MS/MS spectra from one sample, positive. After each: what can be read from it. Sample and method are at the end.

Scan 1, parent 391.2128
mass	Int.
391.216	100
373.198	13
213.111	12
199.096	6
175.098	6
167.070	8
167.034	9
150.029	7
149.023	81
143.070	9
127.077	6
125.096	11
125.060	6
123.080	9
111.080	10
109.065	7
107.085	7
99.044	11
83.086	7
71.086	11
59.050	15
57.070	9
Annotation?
Low-mass fragments fit 107.085 C8H11+, 83.086 C6H11+, 71.086 C5H11+, 59.050 C3H7O+, 57.070 C4H9+. Tentative formulas, best first: C23H27N4O2+ 0.40; C22H31O6+ 0.20. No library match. Observed at 190 s.

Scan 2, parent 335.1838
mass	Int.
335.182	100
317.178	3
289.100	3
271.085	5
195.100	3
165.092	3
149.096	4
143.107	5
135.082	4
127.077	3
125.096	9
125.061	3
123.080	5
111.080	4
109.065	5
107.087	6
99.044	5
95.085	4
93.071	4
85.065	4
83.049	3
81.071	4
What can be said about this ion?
C17H28NaO5+; most likely C17H28O5 as [M+Na]+. No structure assigned. Observed at 199 s.
Peak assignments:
81.071 C6H9+
83.049 C5H7O+
85.065 C5H9O+
93.071 C7H9+
95.085 C7H11+
99.044 C5H7O2+
107.087 C8H11+
109.065 C7H9O+
111.080 C7H11O+
143.107 C8H15O2+
149.096 C10H13O+
335.182 C17H28NaO5+ (precursor)

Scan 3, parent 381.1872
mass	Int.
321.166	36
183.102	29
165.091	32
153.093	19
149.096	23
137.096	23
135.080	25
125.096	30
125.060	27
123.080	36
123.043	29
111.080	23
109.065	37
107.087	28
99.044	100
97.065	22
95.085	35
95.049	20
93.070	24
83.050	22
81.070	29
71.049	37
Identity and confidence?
Tentative composition C20H29O7+. Observed at 206 s.
Peak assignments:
71.049 C4H7O+
81.070 C6H9+
83.050 C5H7O+
93.070 C7H9+
95.049 C6H7O+
95.085 C7H11+
97.065 C6H9O+
99.044 C5H7O2+
107.087 C8H11+
109.065 C7H9O+
111.080 C7H11O+
123.043 C7H7O2+
125.060 C7H9O2+
137.096 C9H13O+
149.096 C10H13O+
165.091 C10H13O2+
183.102 C10H15O3+

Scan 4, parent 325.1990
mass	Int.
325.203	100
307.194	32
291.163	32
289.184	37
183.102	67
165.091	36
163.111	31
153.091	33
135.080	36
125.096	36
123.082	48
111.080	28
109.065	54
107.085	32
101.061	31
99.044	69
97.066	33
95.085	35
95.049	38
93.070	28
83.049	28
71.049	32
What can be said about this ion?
C18H29O5+; most likely C18H28O5 as [M+H]+. No structure assigned. Observed at 190 s.
Peak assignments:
71.049 C4H7O+
83.049 C5H7O+
93.070 C7H9+
95.049 C6H7O+
95.085 C7H11+
97.066 C6H9O+
99.044 C5H7O2+
101.061 C5H9O2+
107.085 C8H11+
109.065 C7H9O+
111.080 C7H11O+
163.111 C11H15O+
165.091 C10H13O2+
183.102 C10H15O3+
325.203 C18H29O5+ (precursor)

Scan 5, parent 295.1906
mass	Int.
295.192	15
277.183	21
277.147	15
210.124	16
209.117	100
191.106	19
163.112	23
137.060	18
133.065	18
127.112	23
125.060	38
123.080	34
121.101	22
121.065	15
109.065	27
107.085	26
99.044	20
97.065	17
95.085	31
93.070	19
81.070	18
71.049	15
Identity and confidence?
C17H27O4+; most likely C17H26O4 as [M+H]+. No structure assigned. Observed at 211 s.
Peak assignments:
71.049 C4H7O+
81.070 C6H9+
93.070 C7H9+
95.085 C7H11+
97.065 C6H9O+
99.044 C5H7O2+
107.085 C8H11+
109.065 C7H9O+
121.065 C8H9O+
125.060 C7H9O2+
127.112 C8H15O+
133.065 C9H9O+
137.060 C8H9O2+
163.112 C11H15O+
191.106 C12H15O2+
209.117 C12H17O3+ (C5H10O lost)
295.192 C17H27O4+ (precursor)

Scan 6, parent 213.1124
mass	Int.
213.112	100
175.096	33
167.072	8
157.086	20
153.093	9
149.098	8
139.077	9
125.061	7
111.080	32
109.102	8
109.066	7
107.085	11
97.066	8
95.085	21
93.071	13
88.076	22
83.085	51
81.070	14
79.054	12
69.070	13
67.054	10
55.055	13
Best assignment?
C11H17O4+; most likely C11H16O4 as [M+H]+. No structure assigned. Observed at 206 s.
Structure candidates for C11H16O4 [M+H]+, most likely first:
8-oxo-8-prop-2-ynoxyoctanoic acid, C#CCOC(=O)CCCCCCC(=O)O 0.40
something else 0.60
Peak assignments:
55.055 C4H7+
67.054 C5H7+
69.070 C5H9+
79.054 C6H7+
81.070 C6H9+
83.085 C6H11+
93.071 C7H9+
95.085 C7H11+
97.066 C6H9O+
107.085 C8H11+
109.066 C7H9O+
109.102 C8H13+
111.080 C7H11O+
157.086 C8H13O3+ (C3H4O lost)
175.096 C8H15O4+ (C3H2 lost)
213.112 C11H17O4+ (precursor)

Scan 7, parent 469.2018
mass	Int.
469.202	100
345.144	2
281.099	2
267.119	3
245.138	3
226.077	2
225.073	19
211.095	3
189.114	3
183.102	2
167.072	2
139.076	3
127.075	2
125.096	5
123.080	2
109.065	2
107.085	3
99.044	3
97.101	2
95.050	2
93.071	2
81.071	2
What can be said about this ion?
C21H34NaO10+; most likely C21H34O10 as [M+Na]+. No structure assigned. Observed at 201 s.
Peak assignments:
81.071 C6H9+
93.071 C7H9+
95.050 C6H7O+
97.101 C7H13+
99.044 C5H7O2+
107.085 C8H11+
109.065 C7H9O+
127.075 C7H11O2+
139.076 C8H11O2+
183.102 C10H15O3+
225.073 C9H14NaO5+
267.119 C12H20NaO5+
469.202 C21H34NaO10+ (precursor)

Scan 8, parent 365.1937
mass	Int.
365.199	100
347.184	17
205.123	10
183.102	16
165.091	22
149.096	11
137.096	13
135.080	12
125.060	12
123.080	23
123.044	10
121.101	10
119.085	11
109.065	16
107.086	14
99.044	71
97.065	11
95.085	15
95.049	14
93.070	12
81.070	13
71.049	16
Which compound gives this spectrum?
Tentative composition C20H29O6+. A better scan would help confirm this. Observed at 210 s.
Peak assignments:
71.049 C4H7O+
81.070 C6H9+
93.070 C7H9+
95.049 C6H7O+
95.085 C7H11+
97.065 C6H9O+
99.044 C5H7O2+
107.086 C8H11+
109.065 C7H9O+
119.085 C9H11+
123.044 C7H7O2+
125.060 C7H9O2+
137.096 C9H13O+
149.096 C10H13O+
165.091 C10H13O2+
183.102 C10H15O3+
205.123 C13H17O2+
347.184 C20H27O5+ (H2O lost)
365.199 C20H29O6+ (precursor)

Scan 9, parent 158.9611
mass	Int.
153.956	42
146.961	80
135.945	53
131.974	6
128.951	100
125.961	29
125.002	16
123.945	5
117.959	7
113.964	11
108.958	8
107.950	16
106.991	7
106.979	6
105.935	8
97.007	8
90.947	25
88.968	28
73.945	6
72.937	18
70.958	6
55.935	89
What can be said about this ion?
Reads as inorganic or metal-containing ion. Observed at 198 s.

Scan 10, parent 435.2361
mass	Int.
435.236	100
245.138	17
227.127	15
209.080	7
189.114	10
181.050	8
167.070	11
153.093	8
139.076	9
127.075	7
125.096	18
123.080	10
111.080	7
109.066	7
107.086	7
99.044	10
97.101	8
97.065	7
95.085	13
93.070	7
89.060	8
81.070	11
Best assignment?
Tentative composition C22H36NaO7+. Another ion of the same compound would help confirm this. Observed at 196 s.
Peak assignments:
81.070 C6H9+
89.060 C4H9O2+
93.070 C7H9+
95.085 C7H11+
97.065 C6H9O+
97.101 C7H13+
99.044 C5H7O2+
107.086 C8H11+
109.066 C7H9O+
111.080 C7H11O+
127.075 C7H11O2+
139.076 C8H11O2+
167.070 C9H11O3+
181.050 C9H9O4+
435.236 C22H36NaO7+ (precursor)

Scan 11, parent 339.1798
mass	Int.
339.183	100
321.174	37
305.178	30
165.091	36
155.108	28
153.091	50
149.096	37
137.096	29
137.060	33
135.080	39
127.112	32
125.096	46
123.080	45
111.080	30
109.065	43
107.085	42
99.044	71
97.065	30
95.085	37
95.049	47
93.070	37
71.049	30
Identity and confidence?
C18H27O6+; most likely C18H26O6 as [M+H]+. No structure assigned. A better scan would help confirm this. Observed at 199 s.
Peak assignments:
71.049 C4H7O+
93.070 C7H9+
95.049 C6H7O+
95.085 C7H11+
97.065 C6H9O+
99.044 C5H7O2+
107.085 C8H11+
109.065 C7H9O+
111.080 C7H11O+
127.112 C8H15O+
137.060 C8H9O2+
137.096 C9H13O+
149.096 C10H13O+
165.091 C10H13O2+
339.183 C18H27O6+ (precursor)

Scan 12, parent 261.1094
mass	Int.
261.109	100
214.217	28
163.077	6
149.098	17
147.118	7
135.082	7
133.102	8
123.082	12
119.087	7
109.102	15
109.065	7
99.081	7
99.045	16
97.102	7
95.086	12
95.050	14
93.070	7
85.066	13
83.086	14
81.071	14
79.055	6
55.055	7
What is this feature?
Low-mass fragments fit 133.102 C10H13+, 109.102 C8H13+, 99.045 C5H7O2+, 97.102 C7H13+, 95.086 C7H11+, 95.050 C6H7O+, 93.070 C7H9+, 83.086 C6H11+, 81.071 C6H9+, 79.055 C6H7+, 55.055 C4H7+. No formula scored well. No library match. Observed at 212 s.

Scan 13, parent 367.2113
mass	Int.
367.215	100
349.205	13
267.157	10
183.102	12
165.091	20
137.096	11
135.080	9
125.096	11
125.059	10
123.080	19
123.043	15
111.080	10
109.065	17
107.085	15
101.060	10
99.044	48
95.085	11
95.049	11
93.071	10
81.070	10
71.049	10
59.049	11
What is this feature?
Tentative formulas, best first: C20H31O6+ 0.52. Assuming C20H31O6+: fragment formulas: 267.157 C15H23O4+, 183.102 C10H15O3+, 165.091 C10H13O2+, 137.096 C9H13O+, 125.059 C7H9O2+, 123.043 C7H7O2+, 111.080 C7H11O+, 109.065 C7H9O+, 107.085 C8H11+, 101.060 C5H9O2+, 99.044 C5H7O2+, 95.085 C7H11+, 95.049 C6H7O+, 93.071 C7H9+, 81.070 C6H9+, 71.049 C4H7O+, 59.049 C3H7O+. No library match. Observed at 199 s.

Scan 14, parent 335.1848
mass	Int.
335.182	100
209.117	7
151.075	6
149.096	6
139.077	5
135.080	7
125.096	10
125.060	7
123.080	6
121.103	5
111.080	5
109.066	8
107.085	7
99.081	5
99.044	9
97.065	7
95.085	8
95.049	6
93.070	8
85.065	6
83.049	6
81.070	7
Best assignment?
C17H28NaO5+; most likely C17H28O5 as [M+Na]+. No structure assigned. Observed at 212 s.
Peak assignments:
81.070 C6H9+
83.049 C5H7O+
85.065 C5H9O+
93.070 C7H9+
95.049 C6H7O+
95.085 C7H11+
97.065 C6H9O+
99.044 C5H7O2+
99.081 C6H11O+
107.085 C8H11+
109.066 C7H9O+
111.080 C7H11O+
125.060 C7H9O2+
149.096 C10H13O+
151.075 C9H11O2+
209.117 C12H17O3+
335.182 C17H28NaO5+ (precursor)

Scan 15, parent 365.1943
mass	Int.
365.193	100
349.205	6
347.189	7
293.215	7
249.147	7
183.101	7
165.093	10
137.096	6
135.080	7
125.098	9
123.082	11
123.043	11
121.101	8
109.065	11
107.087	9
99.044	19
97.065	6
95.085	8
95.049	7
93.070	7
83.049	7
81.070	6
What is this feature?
Low-mass fragments fit 107.087 C8H11+, 95.085 C7H11+, 93.070 C7H9+, 81.070 C6H9+. No formula scored well. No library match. Observed at 199 s.

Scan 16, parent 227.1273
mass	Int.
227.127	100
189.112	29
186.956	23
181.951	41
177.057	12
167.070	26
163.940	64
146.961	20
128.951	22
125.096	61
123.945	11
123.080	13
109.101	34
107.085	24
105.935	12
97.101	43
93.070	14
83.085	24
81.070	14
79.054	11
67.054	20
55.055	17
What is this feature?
The ion is C12H19O4+. Observed at 218 s.
Peak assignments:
55.055 C4H7+
67.054 C5H7+
79.054 C6H7+
81.070 C6H9+
83.085 C6H11+
93.070 C7H9+
97.101 C7H13+
107.085 C8H11+
109.101 C8H13+
167.070 C9H11O3+ (C3H8O lost)
189.112 C9H17O4+ (C3H2 lost)
227.127 C12H19O4+ (precursor)

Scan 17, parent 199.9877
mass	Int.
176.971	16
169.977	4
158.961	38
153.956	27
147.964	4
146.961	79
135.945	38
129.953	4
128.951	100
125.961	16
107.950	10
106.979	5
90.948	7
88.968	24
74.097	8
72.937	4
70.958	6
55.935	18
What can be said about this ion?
Reads as inorganic or metal-containing ion. Observed at 204 s.

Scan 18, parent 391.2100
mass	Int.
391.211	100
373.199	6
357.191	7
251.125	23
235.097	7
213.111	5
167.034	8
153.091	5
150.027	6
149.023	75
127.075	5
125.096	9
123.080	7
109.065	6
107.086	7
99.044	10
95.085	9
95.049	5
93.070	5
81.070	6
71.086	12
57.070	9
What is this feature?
C20H32NaO6+; most likely C20H32O6 as [M+Na]+. No structure assigned. Observed at 202 s.
Peak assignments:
57.070 C4H9+
71.086 C5H11+
81.070 C6H9+
93.070 C7H9+
95.049 C6H7O+
95.085 C7H11+
99.044 C5H7O2+
107.086 C8H11+
109.065 C7H9O+
127.075 C7H11O2+
149.023 C8H5O3+
167.034 C8H7O4+
235.097 C13H15O4+
251.125 C12H20NaO4+
373.199 C20H30NaO5+ (H2O lost)
391.211 C20H32NaO6+ (precursor)

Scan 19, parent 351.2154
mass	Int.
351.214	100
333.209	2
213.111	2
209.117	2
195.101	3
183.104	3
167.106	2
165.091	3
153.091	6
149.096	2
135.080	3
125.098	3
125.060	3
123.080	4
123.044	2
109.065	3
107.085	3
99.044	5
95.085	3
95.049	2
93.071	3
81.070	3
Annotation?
C20H31O5+; most likely C20H30O5 as [M+H]+. No structure assigned. Observed at 198 s.
Peak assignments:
81.070 C6H9+
93.071 C7H9+
95.049 C6H7O+
95.085 C7H11+
99.044 C5H7O2+
107.085 C8H11+
109.065 C7H9O+
123.044 C7H7O2+
125.060 C7H9O2+
149.096 C10H13O+
165.091 C10H13O2+
167.106 C10H15O2+
195.101 C11H15O3+
209.117 C12H17O3+
213.111 C11H17O4+
351.214 C20H31O5+ (precursor)

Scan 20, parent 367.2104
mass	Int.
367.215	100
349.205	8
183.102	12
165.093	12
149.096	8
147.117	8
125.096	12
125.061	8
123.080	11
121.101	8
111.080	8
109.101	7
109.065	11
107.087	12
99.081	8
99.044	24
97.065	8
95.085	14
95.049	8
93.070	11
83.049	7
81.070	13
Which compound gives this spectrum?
Low-mass fragments fit 147.117 C11H15+, 109.101 C8H13+, 107.087 C8H11+, 99.081 C6H11O+, 95.085 C7H11+, 93.070 C7H9+, 81.070 C6H9+. No formula scored well. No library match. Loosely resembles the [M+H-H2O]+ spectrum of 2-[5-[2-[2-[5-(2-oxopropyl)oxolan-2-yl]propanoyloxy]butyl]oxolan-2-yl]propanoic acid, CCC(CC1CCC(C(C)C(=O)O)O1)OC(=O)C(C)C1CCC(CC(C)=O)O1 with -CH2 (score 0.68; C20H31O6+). Observed at 210 s.

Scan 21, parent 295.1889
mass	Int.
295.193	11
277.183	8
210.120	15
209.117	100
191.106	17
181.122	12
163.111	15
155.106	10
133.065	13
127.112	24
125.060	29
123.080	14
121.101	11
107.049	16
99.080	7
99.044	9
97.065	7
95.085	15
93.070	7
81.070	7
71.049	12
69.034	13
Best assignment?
C17H27O4+; most likely C17H26O4 as [M+H]+. No structure assigned. Observed at 200 s.
Peak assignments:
69.034 C4H5O+
71.049 C4H7O+
81.070 C6H9+
93.070 C7H9+
95.085 C7H11+
97.065 C6H9O+
99.044 C5H7O2+
99.080 C6H11O+
107.049 C7H7O+
125.060 C7H9O2+
127.112 C8H15O+
133.065 C9H9O+
155.106 C9H15O2+
163.111 C11H15O+
181.122 C11H17O2+
191.106 C12H15O2+
209.117 C12H17O3+ (C5H10O lost)
295.193 C17H27O4+ (precursor)

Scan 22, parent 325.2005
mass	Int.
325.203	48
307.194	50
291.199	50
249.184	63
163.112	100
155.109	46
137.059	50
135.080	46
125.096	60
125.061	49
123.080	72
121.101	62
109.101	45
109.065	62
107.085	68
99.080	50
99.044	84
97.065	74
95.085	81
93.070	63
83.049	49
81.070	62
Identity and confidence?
C18H29O5+; most likely C18H28O5 as [M+H]+. No structure assigned. Observed at 213 s.
Peak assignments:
81.070 C6H9+
83.049 C5H7O+
93.070 C7H9+
95.085 C7H11+
97.065 C6H9O+
99.044 C5H7O2+
99.080 C6H11O+
107.085 C8H11+
109.065 C7H9O+
109.101 C8H13+
137.059 C8H9O2+
163.112 C11H15O+
249.184 C16H25O2+ (C2H4O3 lost)
325.203 C18H29O5+ (precursor)

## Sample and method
Species: Homo sapiens
MS platform: Q Exactive
Preparation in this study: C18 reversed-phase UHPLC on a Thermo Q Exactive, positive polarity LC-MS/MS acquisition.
Material: feces
Method: C18 RP-UHPLC, positive mode, Q Exactive
Title: ONR HumanStudy
Tags: Sleep
Repository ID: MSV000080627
